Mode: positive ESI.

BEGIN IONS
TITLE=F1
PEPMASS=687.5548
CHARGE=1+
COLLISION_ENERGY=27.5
57.071 6 C4H9+
71.086 10 C5H11+
95.086 7 C7H11+
99.081 9 C6H11O+
109.102 6 C8H13+
383.316 10
405.298 7 C23H42NaO4+
409.332 8
431.314 7 C25H44NaO4+
437.363 13
459.345 10 C27H48NaO4+
549.489 17
571.471 12 C35H64NaO4+
687.554 100 C41H76NaO6+ precursor
END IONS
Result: Likely formula C41H76O6 ([M+Na]+, ion C41H76NaO6+). Likely class: Glycerolipids. Observed at 905 s.

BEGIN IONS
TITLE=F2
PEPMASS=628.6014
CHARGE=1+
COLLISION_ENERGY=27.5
57.071 3 C4H9+
71.086 2 C5H11+
81.071 3 C6H9+
83.086 2 C6H11+
89.060 4
95.086 4 C7H11+
96.966 2
97.102 2 C7H13+
109.102 3 C8H13+
133.086 4
288.923 2
313.274 10
337.274 2
628.601 100 C40H79NNaO2+ precursor
END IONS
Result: Composition C40H79NNaO2+; not identified further. Likely class: Sphingolipids. Another ion of the same compound would help confirm this. Observed at 920 s.

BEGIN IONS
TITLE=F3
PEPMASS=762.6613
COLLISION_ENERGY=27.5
57.071 41 C4H9+
67.055 61 C5H7+
69.071 46 C5H9+
81.071 79 C6H9+
83.086 41 C6H11+
95.086 100 C7H11+
96.965 66
109.102 66 C8H13+
127.112 40 C8H15O+
135.117 44
226.952 42
463.379 42 C29H51O4+
464.383 93
465.386 72
END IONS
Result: Best ion formula, uncertain: C47H88NO6+. Observed at 909 s.

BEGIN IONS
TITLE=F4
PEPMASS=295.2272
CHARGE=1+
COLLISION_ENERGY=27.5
57.071 15 C4H9+
67.055 14 C5H7+
69.071 14 C5H9+
81.071 15 C6H9+
83.086 20 C6H11+
90.977 100
95.086 13 C7H11+
109.065 29 C7H9O+
123.081 12 C8H11O+
137.060 39 C8H9O2+
158.964 29
165.091 12 C10H13O2+
167.143 24 C11H19O+
277.217 23 C18H29O2+ loss of H2O
END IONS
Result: Composition C18H31O3+; not identified further. Observed at 912 s.

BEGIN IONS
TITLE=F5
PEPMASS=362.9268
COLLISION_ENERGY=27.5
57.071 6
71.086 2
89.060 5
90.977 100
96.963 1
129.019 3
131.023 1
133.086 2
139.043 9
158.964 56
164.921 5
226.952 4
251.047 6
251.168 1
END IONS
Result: Probably not a sample metabolite as such: salt cluster ion, C5H5O10Na6+. Observed at 907 s.

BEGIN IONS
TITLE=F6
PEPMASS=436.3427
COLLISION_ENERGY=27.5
57.071 25 C4H9+
71.086 52 C5H11+
81.071 10 C6H9+
89.060 10
96.922 18
96.962 15
96.966 24
106.951 9
149.024 100 C8H5O3+
164.921 48
167.034 36 C8H7O4+
191.071 18 C11H11O3+
209.081 28 C11H13O4+
232.908 48
END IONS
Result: Tentatively Diisononyl phthalate, CC(C)CCCCCCOC(=O)c1ccccc1C(=O)OCCCCCCC(C)C or a related isomer (C26H42O4, [M+NH4]+). Likely class: Benzene and substituted derivatives. Observed at 917 s.
Structure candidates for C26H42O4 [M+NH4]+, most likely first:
  Diisononyl phthalate, CC(C)CCCCCCOC(=O)c1ccccc1C(=O)OCCCCCCC(C)C: 0.26
  3-O-pentadecyl 1-O-propyl benzene-1,3-dicarboxylate, CCCCCCCCCCCCCCCOC(=O)c1cccc(C(=O)OCCC)c1: 0.03
  Dinonyl phthalate, CCCCCCCCCOC(=O)c1ccccc1C(=O)OCCCCCCCCC: 0.03
  Octyl decyl phthalate, CCCCCCCCCCOC(=O)c1ccccc1C(=O)OCCCCCCCC: 0.03
  other: 0.65

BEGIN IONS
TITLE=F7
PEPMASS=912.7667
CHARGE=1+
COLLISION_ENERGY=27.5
67.055 41 C5H7+
71.086 23 C5H11+
81.071 68 C6H9+
83.086 21 C6H11+
95.086 63 C7H11+
99.081 35 C6H11O+
109.102 35 C8H13+
121.102 26
123.117 25
135.117 21
147.117 36 C11H15+
279.232 36 C18H31O2+
599.504 85 C39H67O4+
615.499 100
END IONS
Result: Composition C57H102NO7+; not identified further. Likely class: Glycerolipids. Observed at 917 s.

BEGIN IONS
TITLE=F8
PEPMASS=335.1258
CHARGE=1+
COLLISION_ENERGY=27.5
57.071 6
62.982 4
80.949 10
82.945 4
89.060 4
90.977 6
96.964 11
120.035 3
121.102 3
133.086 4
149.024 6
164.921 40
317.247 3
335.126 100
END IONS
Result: Composition C19H20NaO4+; not identified further. Another ion of the same compound would help confirm this. Observed at 925 s.

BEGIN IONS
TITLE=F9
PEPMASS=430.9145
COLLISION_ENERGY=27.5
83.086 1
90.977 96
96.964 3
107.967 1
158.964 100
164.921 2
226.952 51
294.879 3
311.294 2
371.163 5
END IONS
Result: Probably not a sample metabolite as such: salt cluster ion, C6H6O12Na7+. Observed at 912 s.

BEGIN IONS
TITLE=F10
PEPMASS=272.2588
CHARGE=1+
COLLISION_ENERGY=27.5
57.071 4 C4H9+
58.066 8 C3H8N+
69.071 1 C5H9+
71.086 3 C5H11+
85.102 1 C6H13+
90.056 1 C3H8NO2+
90.977 2
95.086 1 C7H11+
96.963 1
104.071 16 C4H10NO2+
109.101 1 C8H13+
136.006 1
237.185 1
272.259 100 C16H34NO2+ precursor
END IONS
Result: Tentatively 2-(Dodecyldimethylammonio)acetate, CCCCCCCCCCCC[N+](C)(C)CC(=O)[O-] or a related isomer (C16H33NO2, [M+H]+). Likely class: Carboxylic acids and derivatives. Observed at 910 s.
Structure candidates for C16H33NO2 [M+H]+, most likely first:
  2-(Dodecyldimethylammonio)acetate, CCCCCCCCCCCC[N+](C)(C)CC(=O)[O-]: 0.69
  other: 0.31

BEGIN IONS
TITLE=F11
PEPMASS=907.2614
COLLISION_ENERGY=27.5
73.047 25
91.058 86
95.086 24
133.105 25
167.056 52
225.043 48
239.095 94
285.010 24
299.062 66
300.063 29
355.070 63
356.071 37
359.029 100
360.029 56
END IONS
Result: Reads as siloxane background ion. Observed at 907 s.

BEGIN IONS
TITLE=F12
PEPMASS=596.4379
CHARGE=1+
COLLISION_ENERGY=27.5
69.071 10 C5H9+
83.086 13 C6H11+
89.060 60 C4H9O2+
95.086 12 C7H11+
107.086 16 C8H11+
109.102 13 C8H13+
121.102 24
133.086 64 C6H13O3+
135.117 100
177.112 15 C8H17O4+
191.180 26 C14H23+
195.123 10 C8H19O5+
239.150 17 C10H23O6+
283.175 12
END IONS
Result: Best ion formula, uncertain: C30H62NO10+. Observed at 920 s.

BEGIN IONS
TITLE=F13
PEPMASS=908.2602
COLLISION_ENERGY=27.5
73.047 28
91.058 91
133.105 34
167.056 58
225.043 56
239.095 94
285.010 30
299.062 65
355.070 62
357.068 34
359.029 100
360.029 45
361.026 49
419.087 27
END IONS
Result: Reads as siloxane background ion. This scan alone may not settle the call. Observed at 907 s.

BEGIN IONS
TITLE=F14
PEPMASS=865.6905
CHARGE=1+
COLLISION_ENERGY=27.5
67.055 3 C5H7+
69.071 2 C5H9+
81.071 4 C6H9+
95.086 6 C7H11+
109.102 3 C8H13+
265.178 5 C14H26NaO3+
293.209 4 C16H30NaO3+
319.225 32 C18H32NaO3+
547.472 3 C33H64NaO4+
583.434 6 C35H60NaO5+
585.450 17 C35H62NaO5+
611.465 7
637.481 16 C39H66NaO5+
865.690 100 C53H94NaO7+ precursor
END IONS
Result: Best ion formula, uncertain: C53H94NaO7+. Observed at 906 s.

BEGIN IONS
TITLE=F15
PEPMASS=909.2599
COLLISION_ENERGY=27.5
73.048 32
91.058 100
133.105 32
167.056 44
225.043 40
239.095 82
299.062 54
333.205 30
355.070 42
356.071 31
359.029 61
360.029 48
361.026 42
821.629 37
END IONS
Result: Formula: undetermined. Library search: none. Observed at 909 s.

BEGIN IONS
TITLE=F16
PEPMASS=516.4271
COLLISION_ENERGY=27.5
57.071 63 C4H9+
67.055 10 C5H7+
71.086 15 C5H11+
81.071 15 C6H9+
90.977 12
95.086 17 C7H11+
109.102 13 C8H13+
127.112 65 C8H15O+
145.122 24 C8H17O2+
155.143 19 C10H19O+
158.965 15
226.952 14
327.253 60
355.285 100
END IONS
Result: Composition C29H58NO6+; not identified further. Likely class: Glycerolipids. Observed at 911 s.

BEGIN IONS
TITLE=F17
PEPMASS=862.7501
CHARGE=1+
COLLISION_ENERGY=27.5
67.055 44 C5H7+
69.071 45 C5H9+
81.071 82 C6H9+
83.086 59 C6H11+
95.086 100 C7H11+
97.102 47 C7H13+
109.102 63 C8H13+
121.102 43
123.117 42
135.117 46
549.489 33 C35H65O4+
573.489 31 C37H65O4+
575.504 83 C37H67O4+
589.483 46
END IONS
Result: Best ion formula, uncertain: C53H100NO7+. Observed at 924 s.

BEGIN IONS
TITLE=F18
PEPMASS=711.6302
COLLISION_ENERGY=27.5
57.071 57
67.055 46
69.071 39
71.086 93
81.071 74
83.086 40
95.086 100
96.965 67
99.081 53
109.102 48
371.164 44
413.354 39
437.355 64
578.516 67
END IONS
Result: Fragments with one fitting formula: 109.102 C8H13+, 99.081 C6H11O+, 95.086 C7H11+, 83.086 C6H11+, 81.071 C6H9+, 71.086 C5H11+, 69.071 C5H9+, 67.055 C5H7+, 57.071 C4H9+. Formula: undetermined. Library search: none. Observed at 920 s.

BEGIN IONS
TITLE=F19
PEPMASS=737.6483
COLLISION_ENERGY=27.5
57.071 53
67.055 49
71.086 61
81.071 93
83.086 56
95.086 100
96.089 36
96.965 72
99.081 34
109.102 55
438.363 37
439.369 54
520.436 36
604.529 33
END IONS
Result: Fragments with one fitting formula: 109.102 C8H13+, 99.081 C6H11O+, 95.086 C7H11+, 83.086 C6H11+, 81.071 C6H9+, 71.086 C5H11+, 67.055 C5H7+. Formula: undetermined. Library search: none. Observed at 914 s.

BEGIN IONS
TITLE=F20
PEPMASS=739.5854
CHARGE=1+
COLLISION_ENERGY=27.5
67.055 6 C5H7+
81.071 9 C6H9+
95.086 11 C7H11+
109.102 7 C8H13+
135.117 7
437.363 9
439.379 6
459.345 9 C27H48NaO4+
489.395 7
511.377 9 C31H52NaO4+
517.426 8
539.408 11 C33H56NaO4+
547.473 7
739.586 100 C45H80NaO6+ precursor
END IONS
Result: Best ion formula, uncertain: C45H80NaO6+. Observed at 919 s.

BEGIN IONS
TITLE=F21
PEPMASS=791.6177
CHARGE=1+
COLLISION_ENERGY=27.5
67.055 9 C5H7+
81.071 11 C6H9+
95.086 9 C7H11+
109.102 6 C8H13+
135.117 9
489.395 19
491.410 8
511.377 21 C31H52NaO4+
513.392 10 C31H54NaO4+
597.488 7
599.504 6
619.470 7
621.486 8
791.617 100 C49H84NaO6+ precursor
END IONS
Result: Best ion formula, uncertain: C49H84NaO6+. Observed at 923 s.

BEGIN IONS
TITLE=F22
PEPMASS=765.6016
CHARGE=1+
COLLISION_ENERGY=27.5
57.071 6 C4H9+
67.055 7 C5H7+
81.071 10 C6H9+
83.086 5 C6H11+
95.086 11 C7H11+
109.102 7 C8H13+
135.117 7
463.379 8
465.394 12 C27H54NaO4+
485.361 8 C29H50NaO4+
487.377 9 C29H52NaO4+
511.378 6 C31H52NaO4+
565.424 6 C35H58NaO4+
765.601 100 C47H82NaO6+ precursor
END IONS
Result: Best ion formula, uncertain: C47H82NaO6+. Observed at 922 s.

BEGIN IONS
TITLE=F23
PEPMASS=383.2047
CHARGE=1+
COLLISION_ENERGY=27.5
57.071 2 C4H9+ from *CCCC
65.904 2
71.050 1 C4H7O+
71.086 3 C5H11+
81.071 1 C6H9+
85.102 1 C6H13+
95.086 2 C7H11+
109.102 1 C8H13+
207.064 1 C9H12NaO4+
225.074 1 C9H14NaO5+
267.121 7 C12H20NaO5+
281.137 5 C13H22NaO5+
327.142 16 C14H24NaO7+ loss of C4H8
383.205 100 C18H32NaO7+ precursor
END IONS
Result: [M+Na]+ of C18H32O7, probably Tributyl citrate, CCCCOC(=O)CC(O)(CC(=O)OCCCC)C(=O)OCCCC. Likely class: Carboxylic acids and derivatives. Observed at 919 s.
Structure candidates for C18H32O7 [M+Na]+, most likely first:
  Tributyl citrate, CCCCOC(=O)CC(O)(CC(=O)OCCCC)C(=O)OCCCC: 0.87
  tris(2-methylpropyl) 2-hydroxypropane-1,2,3-tricarboxylate, CC(C)COC(=O)CC(O)(CC(=O)OCC(C)C)C(=O)OCC(C)C: 0.06
  other: 0.07

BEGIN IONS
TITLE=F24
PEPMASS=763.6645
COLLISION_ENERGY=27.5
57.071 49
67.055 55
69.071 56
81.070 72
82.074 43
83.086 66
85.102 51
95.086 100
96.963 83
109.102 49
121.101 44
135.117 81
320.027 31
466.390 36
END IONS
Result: Best ion formula, uncertain: C47H88NO6+. The selected precursor is its M+1 isotope peak. Observed at 915 s.

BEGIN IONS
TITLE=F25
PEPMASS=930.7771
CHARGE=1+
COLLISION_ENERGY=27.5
67.055 69 C5H7+
69.071 42 C5H9+
81.071 100 C6H9+
83.086 36 C6H11+
93.071 43 C7H9+
95.086 95 C7H11+
97.102 32 C7H13+
107.086 31 C8H11+
109.102 52 C8H13+
121.102 51
135.117 45
149.133 38
293.211 33
601.520 35 C39H69O4+
END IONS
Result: Likely formula C57H100O8 ([M+NH4]+, ion C57H104NO8+). Observed at 921 s.

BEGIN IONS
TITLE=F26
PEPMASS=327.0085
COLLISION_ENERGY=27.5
57.071 11 C4H9+
66.002 4
81.071 4
89.060 3
95.086 3
98.985 100
109.102 3
127.112 4
153.070 8
159.042 29
174.992 12
229.101 3
233.037 13
251.047 4
END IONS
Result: Best ion formula, uncertain: C9H19Cl3O4P+. Likely class: Organic phosphoric acids and derivatives. The spectrum may be mixed. Observed at 914 s.
Structure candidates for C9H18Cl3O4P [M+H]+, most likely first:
  Tris(1-chloro-2-propyl)phosphate, CC(CCl)OP(=O)(OC(C)CCl)OC(C)CCl: 0.30
  Tris(2-chloropropyl) phosphate, CC(Cl)COP(=O)(OCC(C)Cl)OCC(C)Cl: 0.04
  other: 0.66

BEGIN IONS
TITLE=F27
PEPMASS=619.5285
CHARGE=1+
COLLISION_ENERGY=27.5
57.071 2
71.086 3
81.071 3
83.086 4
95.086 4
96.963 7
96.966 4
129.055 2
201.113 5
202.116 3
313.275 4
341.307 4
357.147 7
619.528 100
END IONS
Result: Fragments with one fitting formula: 129.055 C6H9O3+, 95.086 C7H11+, 83.086 C6H11+, 81.071 C6H9+, 71.086 C5H11+. Formula: undetermined. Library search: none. Observed at 906 s.

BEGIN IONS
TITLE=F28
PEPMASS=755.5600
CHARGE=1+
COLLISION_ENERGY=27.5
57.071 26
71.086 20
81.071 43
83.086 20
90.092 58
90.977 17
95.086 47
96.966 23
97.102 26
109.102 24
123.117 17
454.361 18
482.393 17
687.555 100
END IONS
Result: Composition C45H80KO6+; not identified further. Another ion of the same compound would help confirm this. Observed at 919 s.

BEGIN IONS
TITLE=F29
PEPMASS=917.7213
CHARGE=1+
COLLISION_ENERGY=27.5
67.055 4 C5H7+
81.071 5 C6H9+
90.977 3
95.086 5 C7H11+
101.970 4
317.209 4 C18H30NaO3+
319.225 36 C18H32NaO3+
321.240 3
599.503 2 C37H68NaO4+
615.499 2
635.465 6
637.481 40 C39H66NaO5+
639.497 5 C39H68NaO5+
917.722 100 C57H98NaO7+ precursor
END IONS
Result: Best ion formula, uncertain: C57H98NaO7+. Observed at 918 s.

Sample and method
Organism: Homo sapiens
Mass spectrometer: Thermo Q Exactive Orbitrap
Sample: clinical group: healthy; extract: hexane phase (neutral lipids); material: adipose tissue; extraction phase: HEX; sample source: Abdominal WAT
Dataset: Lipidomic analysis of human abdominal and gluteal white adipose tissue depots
